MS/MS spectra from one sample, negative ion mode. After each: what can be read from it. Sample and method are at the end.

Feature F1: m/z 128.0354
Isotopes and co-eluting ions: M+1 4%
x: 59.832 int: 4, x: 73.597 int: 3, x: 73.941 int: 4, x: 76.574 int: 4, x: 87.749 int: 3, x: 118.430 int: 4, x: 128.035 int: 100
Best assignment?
Tentative composition C5H6NO3-. A better scan would help confirm this. Retention time: 9.5 min. CE 57.

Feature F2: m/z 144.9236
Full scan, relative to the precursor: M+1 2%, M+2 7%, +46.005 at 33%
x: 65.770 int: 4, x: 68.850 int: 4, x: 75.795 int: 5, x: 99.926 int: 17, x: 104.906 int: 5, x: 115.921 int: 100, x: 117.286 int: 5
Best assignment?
Likely inorganic or metal-containing ion. A better scan would help confirm this. Estimated probability 0.78. Retention time: 9.7 min. CE 57.

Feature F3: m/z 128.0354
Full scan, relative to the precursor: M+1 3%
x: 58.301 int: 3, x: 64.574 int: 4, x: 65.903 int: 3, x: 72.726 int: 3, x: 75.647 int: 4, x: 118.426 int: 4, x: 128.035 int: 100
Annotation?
Composition C5H6NO3-; not identified further. A better scan would help confirm this. Retention time: 9.5 min. CE 57.

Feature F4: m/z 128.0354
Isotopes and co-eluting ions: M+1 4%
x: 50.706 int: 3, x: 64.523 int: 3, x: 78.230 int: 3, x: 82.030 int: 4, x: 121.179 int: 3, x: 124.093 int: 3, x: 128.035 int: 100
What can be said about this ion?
Composition C5H6NO3-; not identified further. A better scan would help confirm this. Retention time: 9.4 min. CE 57.

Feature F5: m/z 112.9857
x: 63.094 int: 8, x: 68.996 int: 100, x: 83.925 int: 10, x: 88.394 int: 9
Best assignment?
[M-H]- of C2HF3O2, probably Trifluoroacetic acid, O=C(O)C(F)(F)F. Estimated probability 0.72. Retention time: 9.2 min. CE 57.
Assigned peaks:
68.996 = CF3-
Candidates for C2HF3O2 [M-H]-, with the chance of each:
Trifluoroacetic acid, O=C(O)C(F)(F)F, p=0.72
2,2-difluoro-2-hydroxyacetyl fluoride, O=C(F)C(O)(F)F, p=0.04
something else, p=0.24

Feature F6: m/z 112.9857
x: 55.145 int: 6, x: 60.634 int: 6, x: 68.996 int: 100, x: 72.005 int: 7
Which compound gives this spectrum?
[M-H]- of C2HF3O2, probably Trifluoroacetic acid, O=C(O)C(F)(F)F. A better scan would help confirm this. Estimated probability 0.77. Retention time: 9.3 min. CE 57.
Assigned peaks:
68.996 = CF3-
Candidates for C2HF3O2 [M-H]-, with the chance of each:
Trifluoroacetic acid, O=C(O)C(F)(F)F, p=0.77
something else, p=0.23

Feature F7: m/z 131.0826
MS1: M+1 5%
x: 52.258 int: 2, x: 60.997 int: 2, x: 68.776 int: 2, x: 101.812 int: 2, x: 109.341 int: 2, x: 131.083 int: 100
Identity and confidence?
Composition C5H11N2O2-; not identified further. May be an in-source fragment. Retention time: 9.6 min. CE 57.

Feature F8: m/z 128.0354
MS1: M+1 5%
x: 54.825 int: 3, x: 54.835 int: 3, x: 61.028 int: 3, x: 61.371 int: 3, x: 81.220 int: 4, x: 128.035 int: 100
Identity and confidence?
Tentative composition C5H6NO3-. A better scan would help confirm this. Retention time: 9.0 min. CE 57.

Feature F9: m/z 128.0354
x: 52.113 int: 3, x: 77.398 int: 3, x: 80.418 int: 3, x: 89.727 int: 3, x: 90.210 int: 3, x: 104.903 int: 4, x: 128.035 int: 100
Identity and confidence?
Composition C5H6NO3-; not identified further. A better scan would help confirm this. Retention time: 9.2 min. CE 57.

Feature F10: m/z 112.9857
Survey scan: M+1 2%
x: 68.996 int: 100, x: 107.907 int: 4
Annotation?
[M-H]- of C2HF3O2; best candidate, uncertain: Trifluoroacetic acid, O=C(O)C(F)(F)F. A better scan would help confirm this. Estimated probability 0.63. Retention time: 9.4 min. CE 57.
Assigned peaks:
68.996 = CF3-
Candidates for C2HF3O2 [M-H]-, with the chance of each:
Trifluoroacetic acid, O=C(O)C(F)(F)F, p=0.63
2,2-difluoro-2-hydroxyacetyl fluoride, O=C(F)C(O)(F)F, p=0.04
something else, p=0.33

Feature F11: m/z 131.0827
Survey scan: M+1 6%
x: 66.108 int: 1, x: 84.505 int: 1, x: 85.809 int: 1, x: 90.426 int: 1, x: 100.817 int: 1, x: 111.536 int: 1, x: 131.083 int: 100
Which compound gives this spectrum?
Composition C5H11N2O2-; not identified further. A better scan would help confirm this. Retention time: 9.0 min. CE 57.

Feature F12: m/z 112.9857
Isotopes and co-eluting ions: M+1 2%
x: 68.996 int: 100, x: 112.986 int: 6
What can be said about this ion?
[M-H]- of C2HF3O2, probably Trifluoroacetic acid, O=C(O)C(F)(F)F. A better scan would help confirm this. Estimated probability 0.72. Retention time: 9.5 min. CE 57.
Assigned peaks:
68.996 = CF3-
112.986 = C2F3O2- (precursor)
Candidates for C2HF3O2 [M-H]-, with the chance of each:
Trifluoroacetic acid, O=C(O)C(F)(F)F, p=0.72
something else, p=0.28

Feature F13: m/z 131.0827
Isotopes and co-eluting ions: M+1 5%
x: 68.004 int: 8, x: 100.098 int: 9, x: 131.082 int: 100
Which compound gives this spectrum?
Composition C5H11N2O2-; not identified further. A better scan would help confirm this. Retention time: 9.7 min. CE 57.

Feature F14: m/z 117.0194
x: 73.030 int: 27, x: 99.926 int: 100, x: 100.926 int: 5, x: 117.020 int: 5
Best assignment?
[M-H]- of C4H6O4, probably Succinic acid, O=C(O)CCC(=O)O. The spectrum may be mixed. Retention time: 9.6 min. CE 57.

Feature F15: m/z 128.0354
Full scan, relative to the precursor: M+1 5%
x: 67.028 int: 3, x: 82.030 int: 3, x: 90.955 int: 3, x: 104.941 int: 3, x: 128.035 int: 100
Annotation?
Composition C5H6NO3-; not identified further. Retention time: 9.3 min. CE 57.

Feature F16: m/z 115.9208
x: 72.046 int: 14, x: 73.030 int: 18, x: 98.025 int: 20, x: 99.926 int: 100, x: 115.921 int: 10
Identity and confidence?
No confident match or formula. Retention time: 9.6 min. CE 57.

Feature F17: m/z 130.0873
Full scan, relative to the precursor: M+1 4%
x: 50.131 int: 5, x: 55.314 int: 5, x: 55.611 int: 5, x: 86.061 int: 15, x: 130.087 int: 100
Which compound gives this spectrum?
Composition C6H12NO2-; not identified further. A better scan would help confirm this. Estimated probability 0.98. Retention time: 9.4 min. CE 57.
Assigned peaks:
86.061 = C4H8NO-
130.087 = C6H12NO2- (precursor)

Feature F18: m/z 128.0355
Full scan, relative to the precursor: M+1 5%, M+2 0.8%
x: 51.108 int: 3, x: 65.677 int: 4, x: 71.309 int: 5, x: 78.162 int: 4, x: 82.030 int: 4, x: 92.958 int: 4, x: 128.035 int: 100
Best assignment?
Composition C5H6NO3-; not identified further. A better scan would help confirm this. Retention time: 9.6 min. CE 57.

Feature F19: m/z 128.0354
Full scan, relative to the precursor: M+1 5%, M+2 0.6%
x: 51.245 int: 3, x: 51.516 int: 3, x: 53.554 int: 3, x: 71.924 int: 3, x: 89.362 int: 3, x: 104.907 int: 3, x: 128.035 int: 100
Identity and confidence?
Composition C5H6NO3-; not identified further. A better scan would help confirm this. Retention time: 9.7 min. CE 57.

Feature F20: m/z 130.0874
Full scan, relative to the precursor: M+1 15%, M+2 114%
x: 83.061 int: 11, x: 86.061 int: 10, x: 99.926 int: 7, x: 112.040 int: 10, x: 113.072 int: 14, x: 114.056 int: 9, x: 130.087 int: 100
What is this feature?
Composition C6H12NO2-; not identified further. Retention time: 9.6 min. CE 57.

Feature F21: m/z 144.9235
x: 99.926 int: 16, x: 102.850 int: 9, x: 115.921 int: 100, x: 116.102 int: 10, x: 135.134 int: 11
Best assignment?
Likely inorganic or metal-containing ion. Estimated probability 0.65. The spectrum may be mixed. Retention time: 9.6 min. CE 57.

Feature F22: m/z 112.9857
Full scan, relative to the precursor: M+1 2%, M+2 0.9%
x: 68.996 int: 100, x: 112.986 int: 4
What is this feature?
[M-H]- of C2HF3O2; best candidate, uncertain: Trifluoroacetic acid, O=C(O)C(F)(F)F. Estimated probability 0.60. Retention time: 9.1 min. CE 57.
Assigned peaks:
68.996 = CF3-
112.986 = C2F3O2- (precursor)
Candidates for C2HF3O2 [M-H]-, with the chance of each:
Trifluoroacetic acid, O=C(O)C(F)(F)F, p=0.60
2,2-difluoro-2-hydroxyacetyl fluoride, O=C(F)C(O)(F)F, p=0.06
3,3,4-trifluorodioxetane, FC1OOC1(F)F, p=0.04
something else, p=0.30

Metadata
Source given for the study: Eggerthella lenta
MS platform: Thermo Q Exactive HF hybrid Orbitrap
Sample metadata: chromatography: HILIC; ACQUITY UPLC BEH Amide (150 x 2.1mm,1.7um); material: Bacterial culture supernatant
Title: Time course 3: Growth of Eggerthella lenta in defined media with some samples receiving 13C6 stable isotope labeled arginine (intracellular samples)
